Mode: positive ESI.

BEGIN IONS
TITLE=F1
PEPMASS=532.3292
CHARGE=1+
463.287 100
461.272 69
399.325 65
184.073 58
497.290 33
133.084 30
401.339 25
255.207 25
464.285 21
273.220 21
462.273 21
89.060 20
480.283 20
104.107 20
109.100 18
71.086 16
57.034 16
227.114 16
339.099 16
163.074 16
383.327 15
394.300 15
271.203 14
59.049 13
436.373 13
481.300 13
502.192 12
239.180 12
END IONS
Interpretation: Losses from the precursor: H2O + NH3 to 497.290. Small ions: 104.107 C5H14NO+, 89.060 C4H9O2+, 71.086 C5H11+, 59.049 C3H7O+, 57.034 C3H5O+. Commonly read as 104.107 (choline), 89.060 (polyethylene glycol unit), though other structures fit. No confident formula. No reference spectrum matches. It comes off at 58 s.

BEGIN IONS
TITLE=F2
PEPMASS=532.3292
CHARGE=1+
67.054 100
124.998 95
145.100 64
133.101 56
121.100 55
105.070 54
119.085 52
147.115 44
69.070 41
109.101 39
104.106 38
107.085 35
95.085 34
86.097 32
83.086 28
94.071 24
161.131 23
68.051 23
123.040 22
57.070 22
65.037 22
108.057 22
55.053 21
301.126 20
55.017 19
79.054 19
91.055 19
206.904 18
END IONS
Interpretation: Ion formula probably C27H50NO7S+. This scan alone may not settle the call. It comes off at 58 s.
Assigned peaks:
55.017 C3H3O+
57.070 C4H9+
67.054 C5H7+
69.070 C5H9+
79.054 C6H7+
83.086 C6H11+
91.055 C7H7+
95.085 C7H11+
105.070 C8H9+
107.085 C8H11+
108.057 C7H8O+•
109.101 C8H13+
119.085 C9H11+
133.101 C10H13+

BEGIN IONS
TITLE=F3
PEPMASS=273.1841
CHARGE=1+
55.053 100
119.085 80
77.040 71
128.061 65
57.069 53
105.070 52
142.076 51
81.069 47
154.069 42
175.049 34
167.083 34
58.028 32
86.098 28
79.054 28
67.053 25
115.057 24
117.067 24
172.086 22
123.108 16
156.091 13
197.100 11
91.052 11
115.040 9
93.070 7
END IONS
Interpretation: Small ions: 119.085 C9H11+, 105.070 C8H9+, 93.070 C7H9+, 79.054 C6H7+, 58.028 C2H4NO+, 57.069 C4H9+, 55.053 C4H7+. No confident formula. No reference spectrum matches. It comes off at 58 s.

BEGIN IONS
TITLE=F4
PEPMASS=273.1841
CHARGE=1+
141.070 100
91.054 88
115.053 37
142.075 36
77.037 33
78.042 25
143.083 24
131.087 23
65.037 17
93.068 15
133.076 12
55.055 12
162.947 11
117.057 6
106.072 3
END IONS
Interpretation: Ion formula C18H25O2+; adduct and structure open. This scan alone may not settle the call. It comes off at 58 s.

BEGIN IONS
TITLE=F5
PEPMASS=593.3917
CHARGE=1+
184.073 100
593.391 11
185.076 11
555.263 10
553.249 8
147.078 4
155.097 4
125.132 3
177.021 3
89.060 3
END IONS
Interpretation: Ion formula probably C29H58N2O8P+. It comes off at 59 s.

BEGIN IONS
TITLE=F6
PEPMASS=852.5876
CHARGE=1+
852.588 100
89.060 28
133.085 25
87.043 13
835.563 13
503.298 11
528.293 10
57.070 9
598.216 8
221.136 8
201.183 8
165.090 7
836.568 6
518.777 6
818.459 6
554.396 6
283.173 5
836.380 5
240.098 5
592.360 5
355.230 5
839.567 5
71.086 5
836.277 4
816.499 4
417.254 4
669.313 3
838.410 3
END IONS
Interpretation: Losses from the precursor: NH3 to 835.563. Small ions: 89.060 C4H9O2+, 87.043 C4H7O2+, 71.086 C5H11+, 57.070 C4H9+. Commonly read as 89.060 (polyethylene glycol unit), though other structures fit. No confident formula. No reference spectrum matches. It comes off at 61 s.

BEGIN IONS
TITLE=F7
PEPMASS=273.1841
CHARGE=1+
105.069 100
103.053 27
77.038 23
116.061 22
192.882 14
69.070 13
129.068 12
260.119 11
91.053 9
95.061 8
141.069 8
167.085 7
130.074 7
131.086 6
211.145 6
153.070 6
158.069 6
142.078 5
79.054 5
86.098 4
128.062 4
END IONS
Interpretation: Ion formula probably C18H25O2+. It comes off at 65 s.
Assigned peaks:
69.070 C5H9+
77.038 C6H5+
79.054 C6H7+
105.069 C8H9+
131.086 C10H11+
141.069 C11H9+

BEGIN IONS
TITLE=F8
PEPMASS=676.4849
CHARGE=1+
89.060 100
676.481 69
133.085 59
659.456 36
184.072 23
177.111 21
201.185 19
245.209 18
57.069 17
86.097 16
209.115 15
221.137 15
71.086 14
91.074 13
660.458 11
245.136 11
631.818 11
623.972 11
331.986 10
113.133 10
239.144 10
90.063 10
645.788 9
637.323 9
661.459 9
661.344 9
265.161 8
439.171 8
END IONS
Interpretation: Ion formula probably C32H70NO13+. It comes off at 65 s.
Possible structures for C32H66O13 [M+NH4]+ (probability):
CCCCCCCCOCCOCCOCCOCCOCCOCCOCCOCCOCCOCCOCCOCCO, p=13%
something else, p=87%
Assigned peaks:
57.069 C4H9+
71.086 C5H11+
89.060 C4H9O2+
113.133 C8H17+
133.085 C6H13O3+
201.185 C12H25O2+
239.144 C17H19O+
659.456 C32H67O13+
676.481 C32H70NO13+ precursor

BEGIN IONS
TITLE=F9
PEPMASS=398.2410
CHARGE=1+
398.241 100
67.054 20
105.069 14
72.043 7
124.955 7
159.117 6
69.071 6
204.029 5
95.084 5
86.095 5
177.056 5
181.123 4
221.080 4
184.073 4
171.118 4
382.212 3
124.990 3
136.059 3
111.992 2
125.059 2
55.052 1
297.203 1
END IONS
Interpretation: Ion formula C21H33N3NaO3+; adduct and structure open. Another ion of the same compound would help confirm this. It comes off at 66 s.

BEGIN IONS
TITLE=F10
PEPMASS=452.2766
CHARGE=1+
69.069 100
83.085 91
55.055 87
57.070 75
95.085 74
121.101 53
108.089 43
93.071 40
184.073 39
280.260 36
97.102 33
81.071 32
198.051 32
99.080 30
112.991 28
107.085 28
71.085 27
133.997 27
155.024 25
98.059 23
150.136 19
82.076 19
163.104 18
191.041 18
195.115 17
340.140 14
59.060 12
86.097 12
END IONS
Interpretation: Likely formula C21H42NO7P ([M+H]+, ion C21H43NO7P+). Class: Glycerophospholipids. This scan alone may not settle the call. It comes off at 71 s.
Assigned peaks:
55.055 C4H7+
57.070 C4H9+
69.069 C5H9+
71.085 C5H11+
81.071 C6H9+
83.085 C6H11+
86.097 C5H12N+
93.071 C7H9+
95.085 C7H11+
97.102 C7H13+
98.059 C5H8NO+
99.080 C6H11O+
107.085 C8H11+
121.101 C9H13+
195.115 C8H20O3P+

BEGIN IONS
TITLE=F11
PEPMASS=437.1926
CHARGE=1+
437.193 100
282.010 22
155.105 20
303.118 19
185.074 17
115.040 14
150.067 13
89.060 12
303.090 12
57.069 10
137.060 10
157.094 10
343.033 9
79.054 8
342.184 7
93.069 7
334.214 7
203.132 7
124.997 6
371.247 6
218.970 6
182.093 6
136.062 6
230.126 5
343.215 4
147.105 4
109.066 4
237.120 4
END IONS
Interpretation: Ion formula probably C24H30NaO6+. This scan alone may not settle the call. It comes off at 71 s.

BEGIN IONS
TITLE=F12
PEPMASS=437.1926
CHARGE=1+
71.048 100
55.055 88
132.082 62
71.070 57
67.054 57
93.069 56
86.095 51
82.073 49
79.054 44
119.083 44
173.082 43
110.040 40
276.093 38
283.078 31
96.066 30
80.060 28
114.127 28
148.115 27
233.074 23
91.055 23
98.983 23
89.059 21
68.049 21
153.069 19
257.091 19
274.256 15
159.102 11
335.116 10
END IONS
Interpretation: Small ions: 159.102 C8H15O3+, 114.127 C7H16N+, 91.055 C7H7+, 89.059 C4H9O2+, 79.054 C6H7+, 68.049 C4H6N+, 67.054 C5H7+, 55.055 C4H7+. Commonly read as 91.055 (benzyl or tropylium), 89.059 (polyethylene glycol unit), though other structures fit. No confident formula. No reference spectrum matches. It comes off at 71 s.

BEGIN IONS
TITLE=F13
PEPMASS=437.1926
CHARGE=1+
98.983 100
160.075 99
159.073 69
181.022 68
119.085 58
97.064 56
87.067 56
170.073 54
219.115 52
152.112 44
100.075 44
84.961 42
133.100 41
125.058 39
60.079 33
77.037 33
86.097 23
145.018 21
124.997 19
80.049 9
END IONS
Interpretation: Small ions: 133.100 C10H13+, 119.085 C9H11+, 86.097 C5H12N+, 80.049 C5H6N+. Commonly read as 86.097 (leucine or isoleucine immonium), though other structures fit. No confident formula. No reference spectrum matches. It comes off at 72 s.

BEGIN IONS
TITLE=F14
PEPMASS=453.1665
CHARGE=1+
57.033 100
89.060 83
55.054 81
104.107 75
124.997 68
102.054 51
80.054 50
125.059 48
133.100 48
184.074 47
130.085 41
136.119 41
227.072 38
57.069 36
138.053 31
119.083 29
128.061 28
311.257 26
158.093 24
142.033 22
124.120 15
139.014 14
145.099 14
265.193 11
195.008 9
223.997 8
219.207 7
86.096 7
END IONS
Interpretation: Small ions: 139.014 C5H3N2O3+, 133.100 C10H13+, 104.107 C5H14NO+, 102.054 C4H8NO2+, 89.060 C4H9O2+, 86.096 C5H12N+, 57.069 C4H9+, 57.033 C3H5O+, 55.054 C4H7+. Commonly read as 104.107 (choline), 89.060 (polyethylene glycol unit), though other structures fit. No confident formula. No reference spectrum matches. It comes off at 73 s.

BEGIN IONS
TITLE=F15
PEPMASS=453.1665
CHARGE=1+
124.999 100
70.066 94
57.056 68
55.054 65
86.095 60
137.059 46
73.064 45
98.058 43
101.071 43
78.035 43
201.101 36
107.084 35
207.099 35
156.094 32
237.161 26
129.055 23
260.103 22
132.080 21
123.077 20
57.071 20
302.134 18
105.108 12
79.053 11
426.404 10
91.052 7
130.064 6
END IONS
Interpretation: Small ions: 129.055 C6H9O3+, 101.071 C4H9N2O+, 70.066 C4H8N+, 55.054 C4H7+. Commonly read as 70.066 (proline immonium), though other structures fit. No confident formula. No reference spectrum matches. It comes off at 73 s.

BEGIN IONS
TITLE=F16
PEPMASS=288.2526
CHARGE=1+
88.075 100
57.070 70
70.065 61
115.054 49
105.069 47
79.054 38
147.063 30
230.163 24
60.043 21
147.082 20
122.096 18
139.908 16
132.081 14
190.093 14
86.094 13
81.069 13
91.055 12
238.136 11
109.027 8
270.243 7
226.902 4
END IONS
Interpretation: Likely formula C16H33NO3 ([M+H]+, ion C16H34NO3+). It comes off at 73 s.
Possible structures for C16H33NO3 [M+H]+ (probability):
Lauryl diethanolamide, CCCCCCCCCCCC(=O)N(CCO)CCO, p=34%
something else, p=66%
Assigned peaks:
57.070 C4H9+
70.065 C4H8N+
79.054 C6H7+
81.069 C6H9+
88.075 C4H10NO+
91.055 C7H7+
122.096 C8H12N+
270.243 C16H32NO2+

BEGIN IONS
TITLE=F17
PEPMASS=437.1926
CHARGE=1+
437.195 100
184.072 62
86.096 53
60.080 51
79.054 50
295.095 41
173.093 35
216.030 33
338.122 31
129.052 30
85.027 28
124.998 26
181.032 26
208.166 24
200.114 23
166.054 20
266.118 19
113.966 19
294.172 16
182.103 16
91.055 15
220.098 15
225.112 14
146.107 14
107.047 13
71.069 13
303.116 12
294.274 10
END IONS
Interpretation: Small ions: 86.096 C5H12N+, 79.054 C6H7+, 60.080 C3H10N+. No confident formula. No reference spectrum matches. It comes off at 75 s.

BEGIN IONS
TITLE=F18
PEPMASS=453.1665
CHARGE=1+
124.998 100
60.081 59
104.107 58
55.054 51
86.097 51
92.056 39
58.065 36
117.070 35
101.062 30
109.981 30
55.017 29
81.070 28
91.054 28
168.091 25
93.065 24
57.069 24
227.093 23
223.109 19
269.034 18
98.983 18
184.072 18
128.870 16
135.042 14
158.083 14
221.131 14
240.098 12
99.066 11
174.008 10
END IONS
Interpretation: Small ions: 117.070 C9H9+, 104.107 C5H14NO+, 99.066 C3H7N4+, 91.054 C7H7+, 86.097 C5H12N+, 81.070 C6H9+, 60.081 C3H10N+, 58.065 C3H8N+, 57.069 C4H9+, 55.054 C4H7+, 55.017 C3H3O+. Commonly read as 104.107 (choline), 91.054 (benzyl or tropylium), though other structures fit. No confident formula. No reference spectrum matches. It comes off at 75 s.

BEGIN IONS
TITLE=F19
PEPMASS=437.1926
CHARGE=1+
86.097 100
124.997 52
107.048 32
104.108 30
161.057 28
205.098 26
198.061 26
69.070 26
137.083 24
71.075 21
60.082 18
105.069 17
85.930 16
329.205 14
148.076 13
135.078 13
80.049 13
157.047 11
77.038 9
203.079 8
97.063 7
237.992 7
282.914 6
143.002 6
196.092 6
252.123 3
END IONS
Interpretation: Small ions: 105.069 C8H9+, 86.097 C5H12N+, 80.049 C5H6N+, 69.070 C5H9+. Commonly read as 86.097 (leucine or isoleucine immonium), though other structures fit. No confident formula. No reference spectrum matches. It comes off at 76 s.

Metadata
Organism or sample type: Tunicata
Mass spectrometer: 6545 Q-TOF LC/MS
Preparation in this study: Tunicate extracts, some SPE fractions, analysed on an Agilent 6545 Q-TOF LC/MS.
Material: tunicate
Method: Agilent 6545 Q-TOF LC/MS
Study: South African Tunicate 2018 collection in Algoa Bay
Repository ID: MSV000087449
